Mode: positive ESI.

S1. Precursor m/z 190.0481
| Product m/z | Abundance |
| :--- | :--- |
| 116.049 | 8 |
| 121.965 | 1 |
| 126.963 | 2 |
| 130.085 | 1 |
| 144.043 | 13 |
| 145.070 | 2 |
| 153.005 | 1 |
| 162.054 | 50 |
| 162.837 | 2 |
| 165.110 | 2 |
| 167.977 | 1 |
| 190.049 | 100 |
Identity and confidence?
Neutral losses: CH2O2 to 144.043. By mass alone: 116.049 C8H6N+. Formula: undetermined. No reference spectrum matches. RT 1.8 min.

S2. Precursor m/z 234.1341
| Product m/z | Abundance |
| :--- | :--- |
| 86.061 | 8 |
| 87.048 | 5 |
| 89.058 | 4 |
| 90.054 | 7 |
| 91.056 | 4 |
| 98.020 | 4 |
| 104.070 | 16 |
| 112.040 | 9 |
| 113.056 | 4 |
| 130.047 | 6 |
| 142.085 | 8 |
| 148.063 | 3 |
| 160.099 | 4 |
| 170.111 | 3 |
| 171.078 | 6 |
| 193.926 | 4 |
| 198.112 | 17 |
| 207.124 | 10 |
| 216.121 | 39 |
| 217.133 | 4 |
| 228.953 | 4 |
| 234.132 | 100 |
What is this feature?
The ion is C10H20NO5+. This scan alone may not settle the call. RT 1.8 min.

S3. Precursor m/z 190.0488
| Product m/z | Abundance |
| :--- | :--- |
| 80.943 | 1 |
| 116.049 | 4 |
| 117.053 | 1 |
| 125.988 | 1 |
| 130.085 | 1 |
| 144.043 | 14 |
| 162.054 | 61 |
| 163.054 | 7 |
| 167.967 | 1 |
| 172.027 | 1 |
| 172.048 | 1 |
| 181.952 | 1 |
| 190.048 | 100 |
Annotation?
Neutral losses: CO to 162.054, CH2O2 to 144.043. Formula candidates: C10H8NO3+ (score 0.70, explains 41%). Top candidate: [M+H]+ of C10H7NO3. Assuming C10H8NO3+: main product ions: 162.054 C9H8NO2+, 116.049 C8H6N+. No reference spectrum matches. RT 1.8 min.

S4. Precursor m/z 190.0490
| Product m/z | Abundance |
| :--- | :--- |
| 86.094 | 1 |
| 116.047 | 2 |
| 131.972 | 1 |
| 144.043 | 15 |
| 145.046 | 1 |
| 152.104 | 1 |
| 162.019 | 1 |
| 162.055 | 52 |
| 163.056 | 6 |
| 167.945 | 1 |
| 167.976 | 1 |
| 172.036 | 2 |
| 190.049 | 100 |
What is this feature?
[M+H]+ of C10H7NO3; best candidate, uncertain: Kynurenic acid, O=C(O)c1cc(=O)c2ccccc2[nH]1. This scan alone may not settle the call. RT 1.8 min.
Fragment ions: m/z 190.049 precursor; m/z 162.055 C9H8NO2+
Candidates for C10H7NO3 [M+H]+, with the chance of each: Kynurenic acid, O=C(O)c1cc(=O)c2ccccc2[nH]1 (0.51); 8-hydroxy-2-quinolinecarboxylic acid, O=C(O)c1ccc2cccc(O)c2n1 (0.09); none of these (0.40)

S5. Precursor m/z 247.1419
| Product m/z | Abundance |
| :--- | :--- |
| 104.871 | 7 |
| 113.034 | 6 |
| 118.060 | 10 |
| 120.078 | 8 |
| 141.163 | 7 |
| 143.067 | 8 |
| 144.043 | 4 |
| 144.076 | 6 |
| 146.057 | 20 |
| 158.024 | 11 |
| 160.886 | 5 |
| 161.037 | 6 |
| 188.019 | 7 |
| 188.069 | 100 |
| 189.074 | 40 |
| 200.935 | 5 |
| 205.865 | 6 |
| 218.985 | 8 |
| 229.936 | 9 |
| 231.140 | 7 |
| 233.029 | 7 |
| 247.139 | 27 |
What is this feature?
Best ion formula, uncertain: C12H20N2NaO2+. This ion alone may not settle the call. RT 1.9 min.
Fragment ions: m/z 247.139 precursor; m/z 188.069 C9H11NNaO2+; m/z 146.057 C7H9NNaO+; m/z 120.078 C6H11NNa+; m/z 113.034 C4H5N2O2+

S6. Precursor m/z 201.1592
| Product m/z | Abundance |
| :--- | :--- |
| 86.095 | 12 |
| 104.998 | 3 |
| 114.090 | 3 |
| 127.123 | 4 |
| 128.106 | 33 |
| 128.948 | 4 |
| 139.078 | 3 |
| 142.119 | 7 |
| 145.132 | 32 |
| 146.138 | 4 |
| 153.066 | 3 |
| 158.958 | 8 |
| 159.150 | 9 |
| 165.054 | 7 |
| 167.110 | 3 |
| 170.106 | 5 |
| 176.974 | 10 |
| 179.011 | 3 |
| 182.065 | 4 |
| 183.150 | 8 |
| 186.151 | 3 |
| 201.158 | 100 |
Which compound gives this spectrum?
By mass alone: 127.123 C7H15N2+. Formula: undetermined. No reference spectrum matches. RT 1.9 min.

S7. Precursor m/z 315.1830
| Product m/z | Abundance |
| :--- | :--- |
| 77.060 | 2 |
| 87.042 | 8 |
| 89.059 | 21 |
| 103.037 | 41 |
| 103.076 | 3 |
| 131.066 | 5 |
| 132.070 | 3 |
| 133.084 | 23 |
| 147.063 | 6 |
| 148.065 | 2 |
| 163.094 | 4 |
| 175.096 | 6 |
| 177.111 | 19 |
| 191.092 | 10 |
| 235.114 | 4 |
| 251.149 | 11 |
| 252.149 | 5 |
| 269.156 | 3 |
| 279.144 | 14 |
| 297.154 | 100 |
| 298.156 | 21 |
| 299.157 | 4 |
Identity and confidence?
Probably not a sample metabolite as such: magnesium adduct ion, MgC15H31O3S+. RT 2.1 min.

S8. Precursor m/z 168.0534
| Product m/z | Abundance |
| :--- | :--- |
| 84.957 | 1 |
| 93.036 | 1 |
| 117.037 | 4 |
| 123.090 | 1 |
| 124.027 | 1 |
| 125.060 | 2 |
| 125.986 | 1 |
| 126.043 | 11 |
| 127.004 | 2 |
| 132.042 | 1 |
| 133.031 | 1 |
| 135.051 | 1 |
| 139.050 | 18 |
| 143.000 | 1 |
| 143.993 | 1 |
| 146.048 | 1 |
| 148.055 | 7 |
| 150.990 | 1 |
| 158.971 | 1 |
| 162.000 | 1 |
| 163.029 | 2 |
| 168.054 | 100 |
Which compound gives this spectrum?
Neutral losses: C2H2O to 126.043. Formula: undetermined. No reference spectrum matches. RT 2.1 min.

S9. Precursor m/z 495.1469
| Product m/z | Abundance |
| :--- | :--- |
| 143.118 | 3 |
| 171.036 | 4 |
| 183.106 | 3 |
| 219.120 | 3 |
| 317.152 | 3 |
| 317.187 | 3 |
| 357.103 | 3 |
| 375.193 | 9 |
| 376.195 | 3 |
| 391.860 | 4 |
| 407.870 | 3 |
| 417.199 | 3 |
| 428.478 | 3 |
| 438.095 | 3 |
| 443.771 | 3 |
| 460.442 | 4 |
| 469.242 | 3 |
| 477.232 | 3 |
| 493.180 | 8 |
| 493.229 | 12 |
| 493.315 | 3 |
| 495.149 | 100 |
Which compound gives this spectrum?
By mass alone: 143.118 C7H15N2O+. Formula: undetermined. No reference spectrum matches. RT 2.3 min.

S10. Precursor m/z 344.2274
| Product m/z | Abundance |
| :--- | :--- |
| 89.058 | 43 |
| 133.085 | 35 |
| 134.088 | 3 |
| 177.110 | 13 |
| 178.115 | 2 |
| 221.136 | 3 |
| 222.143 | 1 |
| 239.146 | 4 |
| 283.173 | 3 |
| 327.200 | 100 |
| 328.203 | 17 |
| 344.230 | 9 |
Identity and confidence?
[M+NH4]+ of C14H30O8, probably heptaethylene glycol, OCCOCCOCCOCCOCCOCCOCCO. Likely class: Organooxygen compounds. This scan alone may not settle the call. RT 2.3 min.
Fragment ions: m/z 344.230 precursor; m/z 327.200 C14H31O8+; m/z 133.085 C6H13O3+ from *CCOCCOCCO
Candidates for C14H30O8 [M+NH4]+, with the chance of each: heptaethylene glycol, OCCOCCOCCOCCOCCOCCOCCO (0.89); none of these (0.11)

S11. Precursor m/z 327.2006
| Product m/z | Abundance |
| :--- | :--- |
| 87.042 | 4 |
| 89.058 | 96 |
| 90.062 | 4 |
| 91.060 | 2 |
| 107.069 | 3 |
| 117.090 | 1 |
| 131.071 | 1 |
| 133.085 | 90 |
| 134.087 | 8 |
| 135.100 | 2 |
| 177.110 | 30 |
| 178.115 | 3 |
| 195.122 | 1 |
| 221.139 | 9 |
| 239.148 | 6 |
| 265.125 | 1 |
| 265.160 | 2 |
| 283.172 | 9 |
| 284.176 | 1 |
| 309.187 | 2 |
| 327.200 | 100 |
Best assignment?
The ion is C14H31O8+. This scan alone may not settle the call. RT 2.3 min.

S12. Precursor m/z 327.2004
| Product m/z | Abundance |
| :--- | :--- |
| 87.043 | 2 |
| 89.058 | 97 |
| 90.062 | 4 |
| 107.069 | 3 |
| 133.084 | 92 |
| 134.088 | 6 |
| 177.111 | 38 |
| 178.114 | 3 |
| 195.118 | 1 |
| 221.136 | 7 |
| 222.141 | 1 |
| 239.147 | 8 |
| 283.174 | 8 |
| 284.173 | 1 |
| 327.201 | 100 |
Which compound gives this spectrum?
The ion is C14H31O8+. This scan alone may not settle the call. RT 2.3 min.

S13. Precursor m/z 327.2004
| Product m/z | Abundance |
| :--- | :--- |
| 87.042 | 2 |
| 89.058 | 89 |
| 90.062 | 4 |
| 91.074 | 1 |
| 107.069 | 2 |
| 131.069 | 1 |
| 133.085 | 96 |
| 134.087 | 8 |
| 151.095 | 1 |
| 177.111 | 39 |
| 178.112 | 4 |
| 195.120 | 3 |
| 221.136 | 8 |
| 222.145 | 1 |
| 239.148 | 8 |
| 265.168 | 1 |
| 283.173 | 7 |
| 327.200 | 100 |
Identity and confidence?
The ion is C14H31O8+. This scan alone may not settle the call. RT 2.3 min.

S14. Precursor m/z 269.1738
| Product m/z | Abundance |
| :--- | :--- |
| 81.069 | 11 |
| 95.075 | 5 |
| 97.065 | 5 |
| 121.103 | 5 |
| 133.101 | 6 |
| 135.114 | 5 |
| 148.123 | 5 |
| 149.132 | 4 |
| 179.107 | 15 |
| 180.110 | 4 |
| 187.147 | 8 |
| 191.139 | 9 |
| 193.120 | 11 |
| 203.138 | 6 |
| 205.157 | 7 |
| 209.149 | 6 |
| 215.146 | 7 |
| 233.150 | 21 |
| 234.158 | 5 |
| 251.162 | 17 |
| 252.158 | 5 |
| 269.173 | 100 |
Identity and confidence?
Best ion formula, uncertain: C15H25O4+. RT 2.4 min.

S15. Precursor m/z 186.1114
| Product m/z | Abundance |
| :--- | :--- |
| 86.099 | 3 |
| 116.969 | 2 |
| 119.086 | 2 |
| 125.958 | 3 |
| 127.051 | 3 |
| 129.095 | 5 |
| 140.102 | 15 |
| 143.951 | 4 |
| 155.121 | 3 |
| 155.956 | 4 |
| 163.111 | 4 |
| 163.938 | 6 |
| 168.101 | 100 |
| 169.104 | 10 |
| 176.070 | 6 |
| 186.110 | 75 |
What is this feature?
Neutral losses: H2O to 168.101. Formula candidates: C9H16NO3+ (score 0.66, explains 29%). Top candidate: [M+H]+ of C9H15NO3. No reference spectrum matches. RT 2.4 min.

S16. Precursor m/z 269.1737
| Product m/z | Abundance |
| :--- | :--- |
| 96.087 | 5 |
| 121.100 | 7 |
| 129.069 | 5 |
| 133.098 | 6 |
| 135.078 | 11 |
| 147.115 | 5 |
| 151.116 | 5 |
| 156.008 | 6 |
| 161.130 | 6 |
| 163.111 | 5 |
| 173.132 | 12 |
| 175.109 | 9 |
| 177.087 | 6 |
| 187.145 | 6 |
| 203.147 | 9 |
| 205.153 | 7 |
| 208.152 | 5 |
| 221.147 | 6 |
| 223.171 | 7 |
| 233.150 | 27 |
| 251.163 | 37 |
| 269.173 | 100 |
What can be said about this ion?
The ion is C15H25O4+. RT 2.4 min.

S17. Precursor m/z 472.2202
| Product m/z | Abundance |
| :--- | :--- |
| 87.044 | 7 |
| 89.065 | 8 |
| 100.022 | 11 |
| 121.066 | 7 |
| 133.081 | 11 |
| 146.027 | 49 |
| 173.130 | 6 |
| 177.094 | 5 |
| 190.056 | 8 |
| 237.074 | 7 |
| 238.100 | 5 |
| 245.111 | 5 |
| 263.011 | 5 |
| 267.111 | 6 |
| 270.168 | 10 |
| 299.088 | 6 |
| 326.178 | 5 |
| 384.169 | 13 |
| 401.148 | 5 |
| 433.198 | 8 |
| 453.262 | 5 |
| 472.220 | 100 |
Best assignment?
By mass alone: 87.044 C4H7O2+. Formula: undetermined. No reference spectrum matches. RT 2.4 min.

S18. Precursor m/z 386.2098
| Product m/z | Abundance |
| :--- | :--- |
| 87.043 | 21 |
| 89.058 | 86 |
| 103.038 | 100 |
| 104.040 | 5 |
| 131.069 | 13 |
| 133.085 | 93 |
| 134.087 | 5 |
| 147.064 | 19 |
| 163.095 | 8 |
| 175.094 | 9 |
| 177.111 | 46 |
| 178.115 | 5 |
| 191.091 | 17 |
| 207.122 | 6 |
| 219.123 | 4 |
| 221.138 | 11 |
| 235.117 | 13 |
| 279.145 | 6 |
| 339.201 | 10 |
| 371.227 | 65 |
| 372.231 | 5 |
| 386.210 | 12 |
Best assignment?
Probably not a sample metabolite as such: magnesium adduct ion, MgC13H34N2O9+. RT 2.5 min.

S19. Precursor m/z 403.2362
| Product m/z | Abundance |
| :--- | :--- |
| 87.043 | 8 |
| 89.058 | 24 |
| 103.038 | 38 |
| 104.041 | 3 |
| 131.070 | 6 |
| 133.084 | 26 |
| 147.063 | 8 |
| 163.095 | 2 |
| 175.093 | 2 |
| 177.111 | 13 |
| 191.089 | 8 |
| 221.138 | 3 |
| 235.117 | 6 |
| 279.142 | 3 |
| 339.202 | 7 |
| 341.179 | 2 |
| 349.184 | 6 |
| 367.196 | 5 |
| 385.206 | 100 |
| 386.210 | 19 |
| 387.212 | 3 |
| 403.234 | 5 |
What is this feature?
Probably not a sample metabolite as such: magnesium adduct ion, MgC14H36N4O6Na+. RT 2.5 min.

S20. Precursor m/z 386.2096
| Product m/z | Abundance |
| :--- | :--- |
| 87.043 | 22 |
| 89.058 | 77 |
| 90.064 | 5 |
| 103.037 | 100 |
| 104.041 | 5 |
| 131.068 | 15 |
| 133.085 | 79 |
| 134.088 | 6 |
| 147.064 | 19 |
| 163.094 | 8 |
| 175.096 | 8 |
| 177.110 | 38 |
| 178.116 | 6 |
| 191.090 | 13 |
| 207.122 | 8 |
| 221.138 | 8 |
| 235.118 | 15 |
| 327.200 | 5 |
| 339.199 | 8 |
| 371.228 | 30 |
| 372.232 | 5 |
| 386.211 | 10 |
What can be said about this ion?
Probably not a sample metabolite as such: magnesium adduct ion, MgC13H34N2O9+. RT 2.5 min.

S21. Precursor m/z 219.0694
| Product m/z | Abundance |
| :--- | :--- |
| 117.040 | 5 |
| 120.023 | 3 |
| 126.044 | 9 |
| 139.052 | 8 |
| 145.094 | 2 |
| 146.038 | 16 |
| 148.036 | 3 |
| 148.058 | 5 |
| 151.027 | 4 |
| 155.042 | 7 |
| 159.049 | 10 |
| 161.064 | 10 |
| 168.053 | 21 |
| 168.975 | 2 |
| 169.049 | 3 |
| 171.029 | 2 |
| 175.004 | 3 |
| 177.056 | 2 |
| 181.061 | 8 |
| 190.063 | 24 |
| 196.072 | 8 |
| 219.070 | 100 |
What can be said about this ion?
Neutral losses: C2H4O2 to 159.049. Formula: undetermined. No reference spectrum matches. RT 2.5 min.

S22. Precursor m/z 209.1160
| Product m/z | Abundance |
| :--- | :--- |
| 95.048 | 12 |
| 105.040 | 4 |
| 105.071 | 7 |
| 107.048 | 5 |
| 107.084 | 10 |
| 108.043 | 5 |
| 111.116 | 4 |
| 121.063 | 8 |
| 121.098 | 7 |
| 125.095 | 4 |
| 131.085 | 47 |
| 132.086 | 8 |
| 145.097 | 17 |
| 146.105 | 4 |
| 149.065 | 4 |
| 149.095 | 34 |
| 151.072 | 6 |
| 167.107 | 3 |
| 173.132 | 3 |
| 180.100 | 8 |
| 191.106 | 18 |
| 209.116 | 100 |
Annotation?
Best ion formula, uncertain: C12H17O3+. RT 2.5 min.
Fragment ions: m/z 209.116 precursor; m/z 191.106 C12H15O2+; m/z 167.107 C10H15O2+; m/z 149.095 C10H13O+; m/z 131.085 C10H11+; m/z 125.095 C8H13O+; m/z 111.116 C8H15+; m/z 95.048 C6H7O+

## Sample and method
Organism or sample type: Homo sapiens
Mass spectrometer: maXis impact HD
Sample: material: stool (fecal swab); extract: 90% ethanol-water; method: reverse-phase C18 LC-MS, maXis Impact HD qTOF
Dataset: American Gut Phase 1 - Metabolomics
Repository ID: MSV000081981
